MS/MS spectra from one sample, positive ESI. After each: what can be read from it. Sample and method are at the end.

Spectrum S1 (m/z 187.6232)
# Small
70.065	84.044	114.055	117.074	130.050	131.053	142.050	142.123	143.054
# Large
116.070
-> Formula: undetermined. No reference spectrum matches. Retention 3.0 min.

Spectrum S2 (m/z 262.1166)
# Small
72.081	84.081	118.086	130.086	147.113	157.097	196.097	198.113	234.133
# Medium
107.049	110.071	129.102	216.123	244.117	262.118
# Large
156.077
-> Fragments with one fitting formula: 156.077 C6H10N3O2+, 130.086 C6H12NO2+, 129.102 C6H13N2O+, 110.071 C5H8N3+, 107.049 C7H7O+. Often a marker: 110.071 (histidine immonium); isomers are possible. Formula: undetermined. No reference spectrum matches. Retention 3.0 min.

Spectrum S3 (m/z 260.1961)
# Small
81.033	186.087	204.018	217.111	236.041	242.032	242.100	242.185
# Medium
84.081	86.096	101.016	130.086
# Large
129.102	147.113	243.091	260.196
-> Ion C12H26N3O3+, likely [M+H]+ of C12H25N3O3; structure open. Likely class: Carboxylic acids and derivatives. Retention 3.1 min.
Structure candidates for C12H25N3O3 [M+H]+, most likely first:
  isoleucyl-lysine, CCC(C)C(N)C(=O)NC(CCCCN)C(=O)O 20%
  leucyllysine, CC(C)CC(N)C(=O)NC(CCCCN)C(=O)O 12%
  not listed 68%
Assigned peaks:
  m/z 260.196 C12H26N3O3+ (precursor)
  m/z 147.113 C6H15N2O2+
  m/z 130.086 C6H12NO2+
  m/z 129.102 C6H13N2O+
  m/z 86.096 C5H12N+
  m/z 84.081 C5H10N+

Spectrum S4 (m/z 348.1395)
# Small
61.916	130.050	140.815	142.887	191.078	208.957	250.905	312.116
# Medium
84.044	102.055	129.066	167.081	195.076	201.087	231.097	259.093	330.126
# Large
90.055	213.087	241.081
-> [M+H]+ of C13H21N3O8; probably Glu-Glu-Ala, CC(NC(=O)C(CCC(=O)O)NC(=O)C(N)CCC(=O)O)C(=O)O or a near isomer. Likely class: Polypeptides. Retention 2.8 min.
Structure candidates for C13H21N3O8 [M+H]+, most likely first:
  Glu-Glu-Ala, CC(NC(=O)C(CCC(=O)O)NC(=O)C(N)CCC(=O)O)C(=O)O 79%
  not listed 21%
Assigned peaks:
  m/z 259.093 C10H15N2O6+
  m/z 241.081 C10H13N2O5+
  m/z 231.097 C9H15N2O5+
  m/z 213.087 C9H13N2O4+
  m/z 201.087 C8H13N2O4+
  m/z 195.076 C9H11N2O3+
  m/z 167.081 C8H11N2O2+
  m/z 130.050 C5H8NO3+
  m/z 129.066 C5H9N2O2+
  m/z 102.055 C4H8NO2+
  m/z 90.055 C3H8NO2+
  m/z 84.044 C4H6NO+

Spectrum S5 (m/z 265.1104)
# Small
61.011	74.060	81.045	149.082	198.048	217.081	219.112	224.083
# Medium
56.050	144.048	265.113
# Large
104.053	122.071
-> Tentative composition C12H17N4OS+. This scan alone may not settle the call. Retention 2.9 min.
Assigned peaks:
  m/z 265.113 C12H17N4OS+ (precursor)
  m/z 149.082 C7H9N4+
  m/z 144.048 C6H10NOS+
  m/z 122.071 C6H8N3+
  m/z 104.053 C4H10NS+
  m/z 61.011 C2H5S+
  m/z 56.050 C3H6N+

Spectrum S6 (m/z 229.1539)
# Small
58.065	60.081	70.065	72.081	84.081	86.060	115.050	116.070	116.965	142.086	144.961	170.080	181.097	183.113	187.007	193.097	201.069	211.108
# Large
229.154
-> Tentative composition C11H21N2O3+. This scan alone may not settle the call. Retention 3.0 min.
Structure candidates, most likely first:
  Tmap, CC(C(=O)N1CCCC1C(=O)[O-])[N+](C)(C)C as [M]+ 7%
  C[N+](C)(C)CC(=O)N1CCCC1CC(=O)O as [M]+ (in silico) 5%
  not listed 88%
Assigned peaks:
  m/z 229.154 C11H21N2O3+ (precursor)
  m/z 183.113 C9H15N2O2+
  m/z 181.097 C9H13N2O2+
  m/z 170.080 C8H12NO3+
  m/z 142.086 C7H12NO2+
  m/z 116.070 C5H10NO2+
  m/z 115.050 C4H7N2O2+
  m/z 86.060 C4H8NO+
  m/z 84.081 C5H10N+
  m/z 72.081 C4H10N+
  m/z 70.065 C4H8N+
  m/z 60.081 C3H10N+
  m/z 58.065 C3H8N+

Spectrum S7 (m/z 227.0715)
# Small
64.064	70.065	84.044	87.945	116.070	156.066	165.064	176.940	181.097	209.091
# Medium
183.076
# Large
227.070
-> Fragments with one fitting formula: 70.065 C4H8N+. Often a marker: 70.065 (proline immonium); isomers are possible. Formula: undetermined. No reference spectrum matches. Retention 3.0 min.

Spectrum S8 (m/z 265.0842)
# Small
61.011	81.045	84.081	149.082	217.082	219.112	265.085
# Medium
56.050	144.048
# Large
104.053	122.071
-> Ion C9H17N2O5S+, likely [M+H]+ of C9H16N2O5S; structure open. This scan alone may not settle the call. Retention 2.8 min.
Assigned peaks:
  m/z 265.085 C9H17N2O5S+ (precursor)
  m/z 217.082 C8H13N2O5+
  m/z 144.048 C6H10NOS+
  m/z 104.053 C4H10NS+
  m/z 81.045 C4H5N2+
  m/z 61.011 C2H5S+
  m/z 56.050 C3H6N+

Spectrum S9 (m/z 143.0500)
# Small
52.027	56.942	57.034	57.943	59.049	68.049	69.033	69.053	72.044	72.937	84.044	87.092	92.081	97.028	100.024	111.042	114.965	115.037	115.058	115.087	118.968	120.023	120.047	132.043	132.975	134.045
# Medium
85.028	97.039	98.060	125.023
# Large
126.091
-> Formula: undetermined. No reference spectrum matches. Retention 3.0 min.

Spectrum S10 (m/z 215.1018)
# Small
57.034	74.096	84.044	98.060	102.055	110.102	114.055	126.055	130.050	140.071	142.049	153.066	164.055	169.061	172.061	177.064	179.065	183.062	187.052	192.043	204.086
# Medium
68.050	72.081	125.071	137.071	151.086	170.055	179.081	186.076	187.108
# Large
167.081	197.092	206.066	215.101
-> Tentative composition C9H15N2O4+. Retention 3.0 min.
Assigned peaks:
  m/z 215.101 C9H15N2O4+ (precursor)
  m/z 197.092 C9H13N2O3+
  m/z 187.108 C8H15N2O3+
  m/z 186.076 C8H12NO4+
  m/z 179.081 C9H11N2O2+
  m/z 169.061 C7H9N2O3+
  m/z 167.081 C8H11N2O2+
  m/z 153.066 C7H9N2O2+
  m/z 151.086 C8H11N2O+
  m/z 142.049 C6H8NO3+
  m/z 140.071 C7H10NO2+
  m/z 137.071 C7H9N2O+
  m/z 130.050 C5H8NO3+
  m/z 126.055 C6H8NO2+
  m/z 125.071 C6H9N2O+
  m/z 114.055 C5H8NO2+
  m/z 102.055 C4H8NO2+
  m/z 98.060 C5H8NO+
  m/z 84.044 C4H6NO+
  m/z 74.096 C4H12N+
  m/z 72.081 C4H10N+
  m/z 68.050 C4H6N+
  m/z 57.034 C3H5O+

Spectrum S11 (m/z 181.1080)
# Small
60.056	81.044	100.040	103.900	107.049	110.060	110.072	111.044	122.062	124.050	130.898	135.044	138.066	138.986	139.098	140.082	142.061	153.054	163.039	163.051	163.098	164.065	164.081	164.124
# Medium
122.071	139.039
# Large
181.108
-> Tentative composition C8H13N4O+. Retention 2.9 min.

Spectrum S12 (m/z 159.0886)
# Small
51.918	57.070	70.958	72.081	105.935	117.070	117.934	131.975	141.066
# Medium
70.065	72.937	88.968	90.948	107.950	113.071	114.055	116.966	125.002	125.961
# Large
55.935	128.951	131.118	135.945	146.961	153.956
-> Reads as inorganic or metal-containing ion. Retention 2.9 min.

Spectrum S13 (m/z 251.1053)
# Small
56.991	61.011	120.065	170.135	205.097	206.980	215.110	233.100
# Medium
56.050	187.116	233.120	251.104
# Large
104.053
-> Candidate ion formulas, none certain: C9H19N2O4S+ (46% of fragment height). If right, neutral C9H18N2O4S, [M+H]+. Assuming C9H19N2O4S+: main product ions: 120.065 C4H10NO3+, 104.053 C4H10NS+, 61.011 C2H5S+, 56.050 C3H6N+. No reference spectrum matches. Retention 3.1 min.

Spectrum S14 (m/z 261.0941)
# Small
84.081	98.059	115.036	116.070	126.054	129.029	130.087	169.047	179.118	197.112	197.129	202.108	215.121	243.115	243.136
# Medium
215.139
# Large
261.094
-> Precursor loses C6H10O4 to 115.036. Fragments with one fitting formula: 126.054 C6H8NO2+, 116.070 C5H10NO2+, 98.059 C5H8NO+, 84.081 C5H10N+. Often a marker: 84.081 (lysine or pipecolate immonium); isomers are possible. Formula: undetermined. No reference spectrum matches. Retention 2.8 min.

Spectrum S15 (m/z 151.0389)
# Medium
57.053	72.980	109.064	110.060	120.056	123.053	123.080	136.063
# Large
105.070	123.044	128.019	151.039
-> Tentative composition C8H7O3+. Another ion of the same compound would help confirm this. Retention 3.0 min.

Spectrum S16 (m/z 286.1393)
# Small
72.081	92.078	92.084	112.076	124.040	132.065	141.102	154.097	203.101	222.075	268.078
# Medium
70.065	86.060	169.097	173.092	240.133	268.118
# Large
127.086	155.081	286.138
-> [M+H]+ of C12H19N3O5; probably Glycyl-prolyl-hydroxyproline, NCC(=O)N1CCCC1C(=O)N1CC(O)CC1C(=O)O or a near isomer. Likely class: Carboxylic acids and derivatives. Retention 2.8 min.
Structure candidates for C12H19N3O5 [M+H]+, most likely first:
  Glycyl-prolyl-hydroxyproline, NCC(=O)N1CCCC1C(=O)N1CC(O)CC1C(=O)O 73%
  Gly-Pro-Hyp, NCC(=O)N1CCCC1C(=O)N1CCC(O)C1C(=O)O 3%
  not listed 24%
Assigned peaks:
  m/z 286.138 C12H20N3O5+ (precursor)
  m/z 240.133 C11H18N3O3+
  m/z 222.075 C11H12NO4+
  m/z 173.092 C7H13N2O3+
  m/z 169.097 C8H13N2O2+
  m/z 155.081 C7H11N2O2+
  m/z 154.097 C7H12N3O+
  m/z 141.102 C7H13N2O+
  m/z 132.065 C5H10NO3+
  m/z 127.086 C6H11N2O+
  m/z 124.040 C6H6NO2+
  m/z 112.076 C6H10NO+
  m/z 86.060 C4H8NO+
  m/z 72.081 C4H10N+
  m/z 70.065 C4H8N+

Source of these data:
Sample origin: Homo sapiens
Preparation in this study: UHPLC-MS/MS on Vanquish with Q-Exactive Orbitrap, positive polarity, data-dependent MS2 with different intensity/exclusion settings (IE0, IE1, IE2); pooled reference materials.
Material: stool
Treatment: omnivore diet
Method: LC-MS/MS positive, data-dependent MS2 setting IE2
Extract: wet
Study: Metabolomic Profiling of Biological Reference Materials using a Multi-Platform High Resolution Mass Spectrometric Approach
Keywords: Metabolomics, Biofluid
Accession: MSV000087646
